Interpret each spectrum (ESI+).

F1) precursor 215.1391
85.0734:8 116.0695:100[C5H10NO2+] 117.0705:11 118.0783:7 132.9016:10 133.1017:6 144.9990:7 149.9563:5 180.9157:6 197.1487:6 215.1373:34[precursor]
Interpretation: C10H19N2O3+; most likely C10H18N2O3 as [M+H]+. No structure assigned. It comes off at 0.6 min.
Ranked candidates for C10H18N2O3 [M+H]+: Valylproline, CC(C)C(N)C(=O)N1CCCC1C(=O)O (0.12); none of these (0.88)

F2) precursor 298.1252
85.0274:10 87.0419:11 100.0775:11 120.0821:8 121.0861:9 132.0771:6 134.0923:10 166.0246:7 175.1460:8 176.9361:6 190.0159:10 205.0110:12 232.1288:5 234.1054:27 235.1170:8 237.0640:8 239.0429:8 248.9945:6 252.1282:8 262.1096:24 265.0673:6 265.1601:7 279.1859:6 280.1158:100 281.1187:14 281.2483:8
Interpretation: Composition C12H21NNaO6+; not identified further. Another ion of the same compound would help confirm this. It comes off at 0.7 min.

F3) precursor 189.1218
75.0555:5[C2H7N2O+] 86.0947:15 87.1000:7 107.0857:11 132.1007:100[C6H14NO2+] 142.9467:11 142.9680:8 143.1161:64[C7H15N2O+] 164.9799:7 166.0117:9 170.0769:9 170.1266:11 171.1115:18[C8H15N2O2+] 189.1221:34[precursor]
Interpretation: [M+H]+ of C8H16N2O3; a weak lead is Gly-Leu, CC(C)CC(NC(=O)CN)C(=O)O or something close to it. It comes off at 0.8 min.
Ranked candidates for C8H16N2O3 [M+H]+: Gly-Leu, CC(C)CC(NC(=O)CN)C(=O)O (0.50); Gly-Ile, CCC(C)C(NC(=O)CN)C(=O)O (0.11); none of these (0.39)

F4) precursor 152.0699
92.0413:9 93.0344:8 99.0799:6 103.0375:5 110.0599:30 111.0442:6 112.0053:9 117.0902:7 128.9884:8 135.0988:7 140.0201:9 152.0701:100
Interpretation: [M+H]+ of C8H9NO2; best candidate, uncertain: Acetaminophen, CC(=O)Nc1ccc(O)cc1. It comes off at 0.9 min.

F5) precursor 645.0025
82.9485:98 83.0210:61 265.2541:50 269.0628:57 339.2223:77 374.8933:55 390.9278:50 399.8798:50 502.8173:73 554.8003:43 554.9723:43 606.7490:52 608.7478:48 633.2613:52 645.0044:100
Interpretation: Reads as inorganic or metal-containing ion. It comes off at 1.2 min.

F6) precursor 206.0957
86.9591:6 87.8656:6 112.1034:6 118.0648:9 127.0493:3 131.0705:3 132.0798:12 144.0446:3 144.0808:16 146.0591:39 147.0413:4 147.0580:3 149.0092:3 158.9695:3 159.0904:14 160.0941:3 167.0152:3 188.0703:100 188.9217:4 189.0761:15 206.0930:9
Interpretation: By mass alone: 144.0808 C10H10N+, 118.0648 C8H8N+. No formula scored well. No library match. It comes off at 1.3 min.

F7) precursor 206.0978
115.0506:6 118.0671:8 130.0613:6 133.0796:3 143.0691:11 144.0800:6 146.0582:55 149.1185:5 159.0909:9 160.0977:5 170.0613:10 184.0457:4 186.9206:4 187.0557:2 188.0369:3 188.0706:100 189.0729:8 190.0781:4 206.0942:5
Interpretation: Best ion formula, uncertain: C15H12N+. Possibly formed in the source. Much of the strong signal is not assigned to this ion. It comes off at 1.3 min.

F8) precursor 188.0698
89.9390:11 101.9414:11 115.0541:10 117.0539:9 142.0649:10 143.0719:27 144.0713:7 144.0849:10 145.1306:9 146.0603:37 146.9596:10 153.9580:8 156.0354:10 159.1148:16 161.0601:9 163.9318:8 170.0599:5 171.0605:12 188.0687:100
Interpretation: Best ion formula, uncertain: C11H10NO2+. It comes off at 1.4 min.

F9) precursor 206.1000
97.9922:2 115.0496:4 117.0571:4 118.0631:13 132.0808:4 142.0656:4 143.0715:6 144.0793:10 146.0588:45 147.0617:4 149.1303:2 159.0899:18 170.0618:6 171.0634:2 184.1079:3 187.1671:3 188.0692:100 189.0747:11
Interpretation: By mass alone: 144.0793 C10H10N+. No formula scored well. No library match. It comes off at 1.4 min.

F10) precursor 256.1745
89.0584:21[C4H9O2+ from *CCOCCO] 91.0743:3 133.0864:27 151.0955:8[C6H15O4+ from *OCCOCCOCCO] 172.9927:3 177.1085:6 190.0790:3 191.1737:2 216.1035:3 221.1393:2 232.0478:2 233.9300:4 239.1476:100[C10H23O6+] 240.1521:14 240.9690:3
Interpretation: Likely pentaethylene glycol, OCCOCCOCCOCCOCCO (C10H22O6, [M+NH4]+). This scan alone may not settle the call. It comes off at 1.6 min.
Ranked candidates for C10H22O6 [M+NH4]+: pentaethylene glycol, OCCOCCOCCOCCOCCO (0.82); none of these (0.18)

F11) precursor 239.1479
89.0585:84[C4H9O2+ from *CCOCCO] 90.0647:4 112.0364:3 132.8898:2 133.0850:77[C6H13O3+ from *CCOCCOCCO] 134.0901:15 138.8963:3 151.0951:20[C6H15O4+ from *OCCOCCOCCO] 162.9025:2 166.9620:4 177.1116:24 178.1140:3 179.0686:2 195.1216:7[C8H19O5+] 196.1246:6 225.9459:3 234.8964:3 239.1476:100[precursor]
Interpretation: Likely pentaethylene glycol, OCCOCCOCCOCCOCCO (C10H22O6, [M+H]+). Likely class: Organooxygen compounds. It comes off at 1.7 min.
Ranked candidates for C10H22O6 [M+H]+: pentaethylene glycol, OCCOCCOCCOCCOCCO (0.73); none of these (0.27)

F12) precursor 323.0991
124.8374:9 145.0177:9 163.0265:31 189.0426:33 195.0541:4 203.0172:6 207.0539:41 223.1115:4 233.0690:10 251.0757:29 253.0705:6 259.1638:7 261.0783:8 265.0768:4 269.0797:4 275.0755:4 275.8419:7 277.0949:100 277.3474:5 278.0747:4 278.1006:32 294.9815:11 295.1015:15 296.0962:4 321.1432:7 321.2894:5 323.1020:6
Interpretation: Best ion formula, uncertain: C11H20N2O7P+. This scan alone may not settle the call. It comes off at 1.7 min.

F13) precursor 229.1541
85.1027:8 86.0938:22 100.0457:12 116.0351:12 116.0698:85[C5H10NO2+] 117.1511:5 119.9459:5 139.0734:7 144.9830:7 181.9475:10 186.9505:7 190.9401:7 195.0741:9 201.0314:6 203.0153:6 211.0959:8 213.0897:7 225.9461:8 229.1519:100[precursor]
Interpretation: C11H21N2O3+; most likely C11H20N2O3 as [M+H]+. No structure assigned. This scan alone may not settle the call. It comes off at 1.8 min.
Ranked candidates for C11H20N2O3 [M+H]+: H-Ile-Pro-OH, CCC(C)C(N)C(=O)N1CCCC1C(=O)O (0.17); Leucylproline, CC(C)CC(N)C(=O)N1CCCC1C(=O)O (0.13); none of these (0.70)

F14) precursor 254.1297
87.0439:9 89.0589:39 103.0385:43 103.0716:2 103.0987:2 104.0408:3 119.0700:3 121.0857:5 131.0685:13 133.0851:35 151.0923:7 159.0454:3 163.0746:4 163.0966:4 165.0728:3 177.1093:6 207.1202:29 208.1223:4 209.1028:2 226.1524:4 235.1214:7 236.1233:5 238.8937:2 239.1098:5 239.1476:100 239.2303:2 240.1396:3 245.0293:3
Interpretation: No formula scored well. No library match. It comes off at 1.8 min.

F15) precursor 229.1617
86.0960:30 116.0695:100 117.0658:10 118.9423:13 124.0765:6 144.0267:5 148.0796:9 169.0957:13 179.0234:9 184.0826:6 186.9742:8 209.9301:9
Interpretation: By mass alone: 86.0960 C5H12N+. Commonly read as 86.0960 (leucine or isoleucine immonium), though other structures fit. No formula scored well. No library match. It comes off at 1.8 min.

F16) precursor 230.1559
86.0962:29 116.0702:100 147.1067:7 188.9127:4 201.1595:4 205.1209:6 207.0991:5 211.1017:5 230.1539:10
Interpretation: By mass alone: 86.0962 C5H12N+. Commonly read as 86.0962 (leucine or isoleucine immonium), though other structures fit. No formula scored well. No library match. It comes off at 1.8 min.

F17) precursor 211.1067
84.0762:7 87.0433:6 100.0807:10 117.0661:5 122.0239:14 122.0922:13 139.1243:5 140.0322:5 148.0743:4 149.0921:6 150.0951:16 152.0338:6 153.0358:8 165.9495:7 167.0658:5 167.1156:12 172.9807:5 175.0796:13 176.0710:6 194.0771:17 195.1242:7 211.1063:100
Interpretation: Composition C10H15N2O3+; not identified further. This scan alone may not settle the call. It comes off at 1.9 min.

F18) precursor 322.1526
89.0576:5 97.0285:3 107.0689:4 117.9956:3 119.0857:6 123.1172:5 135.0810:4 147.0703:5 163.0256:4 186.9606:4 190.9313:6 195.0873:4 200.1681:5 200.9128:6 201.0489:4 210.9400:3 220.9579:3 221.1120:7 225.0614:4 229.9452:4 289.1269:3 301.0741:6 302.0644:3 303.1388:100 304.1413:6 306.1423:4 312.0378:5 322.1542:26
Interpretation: Best ion formula, uncertain: C19H20N3O2+. This scan alone may not settle the call. It comes off at 1.9 min.

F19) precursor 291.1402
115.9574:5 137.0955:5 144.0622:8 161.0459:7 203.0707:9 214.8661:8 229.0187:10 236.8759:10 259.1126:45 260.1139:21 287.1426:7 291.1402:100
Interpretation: Losses from the precursor: CH4O to 259.1126. By mass alone: 137.0955 C9H13O+. No formula scored well. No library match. It comes off at 2.0 min.

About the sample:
Sample origin: Homo sapiens
Instrument: maXis impact HD
Extract: 90% ethanol-water
Material: stool (fecal swab)
Method: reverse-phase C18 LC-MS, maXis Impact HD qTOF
Dataset: American Gut Phase 1 - Metabolomics
Accession: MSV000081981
